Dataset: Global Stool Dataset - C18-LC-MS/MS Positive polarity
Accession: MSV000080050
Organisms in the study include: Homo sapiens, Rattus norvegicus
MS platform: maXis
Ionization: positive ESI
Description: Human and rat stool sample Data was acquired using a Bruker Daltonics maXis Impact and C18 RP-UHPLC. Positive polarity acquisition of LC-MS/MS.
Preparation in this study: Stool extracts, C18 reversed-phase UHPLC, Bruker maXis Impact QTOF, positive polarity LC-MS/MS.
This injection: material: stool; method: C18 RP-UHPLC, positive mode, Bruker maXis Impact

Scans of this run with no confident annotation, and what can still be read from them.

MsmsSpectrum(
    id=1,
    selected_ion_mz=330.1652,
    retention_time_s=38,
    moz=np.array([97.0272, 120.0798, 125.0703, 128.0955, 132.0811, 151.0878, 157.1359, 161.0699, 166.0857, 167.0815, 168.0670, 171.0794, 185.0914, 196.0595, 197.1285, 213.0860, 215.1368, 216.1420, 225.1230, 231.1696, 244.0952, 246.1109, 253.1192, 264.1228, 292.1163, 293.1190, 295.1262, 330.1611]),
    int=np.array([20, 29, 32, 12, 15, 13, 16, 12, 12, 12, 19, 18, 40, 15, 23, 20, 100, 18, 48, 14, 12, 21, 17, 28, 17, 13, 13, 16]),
    ion=["C5H5O2+", "C8H10N+", "C6H9N2O+", "", "C9H10N+", "", "", "C9H9N2O+", "C9H12NO2+", "C8H11N2O2+", "C11H8N2+•", "C12H11O+", "C8H13N2O3+", "C9H10NO4+", "C10H17N2O2+", "C9H13N2O4+", "", "", "C11H17N2O3+", "C11H23N2O3+ (loss of C3HNO3)", "", "", "C12H17N2O4+ (loss of C2H7NO2)", "", "", "", "C14H19N2O5+ (loss of H2O + NH3)", "precursor"]
)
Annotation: Ion formula C14H24N3O6+; adduct and structure open. This scan alone may not settle the call.

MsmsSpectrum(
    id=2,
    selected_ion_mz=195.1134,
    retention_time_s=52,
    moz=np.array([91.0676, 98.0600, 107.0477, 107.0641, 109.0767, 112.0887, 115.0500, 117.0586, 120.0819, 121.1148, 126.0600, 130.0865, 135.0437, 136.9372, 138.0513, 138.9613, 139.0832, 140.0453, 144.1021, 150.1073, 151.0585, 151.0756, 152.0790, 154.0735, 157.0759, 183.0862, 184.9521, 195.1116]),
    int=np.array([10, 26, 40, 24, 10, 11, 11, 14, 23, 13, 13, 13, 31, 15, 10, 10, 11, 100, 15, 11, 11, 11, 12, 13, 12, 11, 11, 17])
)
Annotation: Ion formula probably C10H15N2O2+. This spectrum alone may not be enough to confirm it. Some main peaks are unassigned, so the spectrum may be mixed.

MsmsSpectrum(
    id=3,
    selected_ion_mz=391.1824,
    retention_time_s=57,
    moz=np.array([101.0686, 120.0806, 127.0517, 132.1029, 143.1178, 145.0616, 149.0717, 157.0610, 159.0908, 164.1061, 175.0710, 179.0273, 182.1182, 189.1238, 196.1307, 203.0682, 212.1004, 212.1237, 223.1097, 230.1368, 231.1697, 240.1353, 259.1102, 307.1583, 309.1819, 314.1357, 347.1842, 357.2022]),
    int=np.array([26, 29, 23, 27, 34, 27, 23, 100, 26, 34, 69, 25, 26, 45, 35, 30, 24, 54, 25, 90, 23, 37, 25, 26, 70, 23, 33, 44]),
    ion=["", "C8H10N+", "", "", "C7H15N2O+", "", "", "C6H9N2O3+", "C10H11N2+", "C10H14NO+", "C6H11N2O4+", "", "C10H16NO2+", "C8H17N2O3+", "C9H16N4O+•", "C10H9N3O2+•", "", "C6H18N3O5+", "C14H13N3+•", "", "C11H23N2O3+", "", "", "C11H23N4O6+ (loss of C4H4O2)", "", "", "", ""]
)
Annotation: C15H27N4O8+; most likely C15H26N4O8 as [M+H]+. No structure assigned. This scan alone may not settle the call.

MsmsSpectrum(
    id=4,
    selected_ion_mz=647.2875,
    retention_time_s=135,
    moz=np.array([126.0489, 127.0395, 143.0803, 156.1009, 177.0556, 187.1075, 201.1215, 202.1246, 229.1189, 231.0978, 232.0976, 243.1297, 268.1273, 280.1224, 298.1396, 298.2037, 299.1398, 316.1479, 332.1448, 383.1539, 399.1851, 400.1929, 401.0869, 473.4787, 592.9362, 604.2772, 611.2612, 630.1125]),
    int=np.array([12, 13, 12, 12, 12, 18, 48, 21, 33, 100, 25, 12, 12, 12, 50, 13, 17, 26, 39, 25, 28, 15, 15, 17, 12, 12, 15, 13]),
    ion=["", "C6H7O3+", "C6H11N2O2+", "C8H14NO2+", "C13H7N+•", "C8H15N2O3+", "", "", "", "", "C13H14NO3+", "C6H19N4O6+", "C12H18N3O4+", "C22H16+•", "C13H20N3O5+", "", "C17H19N2O3+", "", "C13H22N3O7+", "", "", "", "C9H17N6O12+", "", "", "C25H42N5O12+ (loss of HNCO)", "C26H39N6O11+ (loss of 2 H2O)", ""]
)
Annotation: C26H43N6O13+; most likely C26H42N6O13 as [M+H]+. No structure assigned. This scan alone may not settle the call.

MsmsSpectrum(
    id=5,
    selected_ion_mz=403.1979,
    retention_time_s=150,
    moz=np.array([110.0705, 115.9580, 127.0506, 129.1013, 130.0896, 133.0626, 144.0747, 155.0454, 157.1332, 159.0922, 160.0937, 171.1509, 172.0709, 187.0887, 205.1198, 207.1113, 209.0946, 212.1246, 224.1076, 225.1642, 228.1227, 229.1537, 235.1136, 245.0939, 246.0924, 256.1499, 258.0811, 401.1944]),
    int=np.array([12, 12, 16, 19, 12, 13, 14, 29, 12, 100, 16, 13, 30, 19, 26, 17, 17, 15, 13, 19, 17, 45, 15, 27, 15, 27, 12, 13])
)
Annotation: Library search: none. No confident formula. By mass alone: 110.0705 C5H8N3+.

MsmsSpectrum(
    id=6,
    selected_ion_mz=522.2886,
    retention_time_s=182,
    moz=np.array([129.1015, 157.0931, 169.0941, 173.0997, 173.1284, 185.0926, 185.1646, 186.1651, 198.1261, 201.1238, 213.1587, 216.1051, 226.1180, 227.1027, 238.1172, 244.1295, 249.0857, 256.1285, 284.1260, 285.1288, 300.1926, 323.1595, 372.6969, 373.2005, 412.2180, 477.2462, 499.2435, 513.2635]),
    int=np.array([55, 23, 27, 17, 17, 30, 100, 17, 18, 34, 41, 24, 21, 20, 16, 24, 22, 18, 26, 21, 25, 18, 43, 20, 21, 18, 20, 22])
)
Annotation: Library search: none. No confident formula.

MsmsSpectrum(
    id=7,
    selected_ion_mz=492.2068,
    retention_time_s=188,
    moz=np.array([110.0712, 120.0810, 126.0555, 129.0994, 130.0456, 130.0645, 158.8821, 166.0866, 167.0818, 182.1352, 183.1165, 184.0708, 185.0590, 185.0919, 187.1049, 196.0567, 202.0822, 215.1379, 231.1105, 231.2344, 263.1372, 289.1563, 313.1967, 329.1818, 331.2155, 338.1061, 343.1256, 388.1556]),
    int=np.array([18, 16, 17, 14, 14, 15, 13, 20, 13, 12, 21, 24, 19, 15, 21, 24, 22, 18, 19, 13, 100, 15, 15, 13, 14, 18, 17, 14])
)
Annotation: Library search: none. No confident formula. By mass alone: 166.0866 C9H12NO2+, 130.0645 C9H8N+, 126.0555 C6H8NO2+, 120.0810 C8H10N+. Often a marker: 120.0810 (phenylalanine immonium); isomers are possible.

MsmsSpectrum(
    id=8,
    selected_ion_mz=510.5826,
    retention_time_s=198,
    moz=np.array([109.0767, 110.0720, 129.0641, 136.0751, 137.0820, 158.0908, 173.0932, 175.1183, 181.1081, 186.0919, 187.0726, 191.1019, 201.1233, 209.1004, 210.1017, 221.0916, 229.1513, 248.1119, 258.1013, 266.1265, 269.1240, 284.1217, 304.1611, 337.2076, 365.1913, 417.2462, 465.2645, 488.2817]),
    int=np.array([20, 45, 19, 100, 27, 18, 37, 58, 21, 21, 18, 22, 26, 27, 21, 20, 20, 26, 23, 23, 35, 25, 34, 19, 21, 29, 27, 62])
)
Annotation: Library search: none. No confident formula. By mass alone: 109.0767 C6H9N2+.
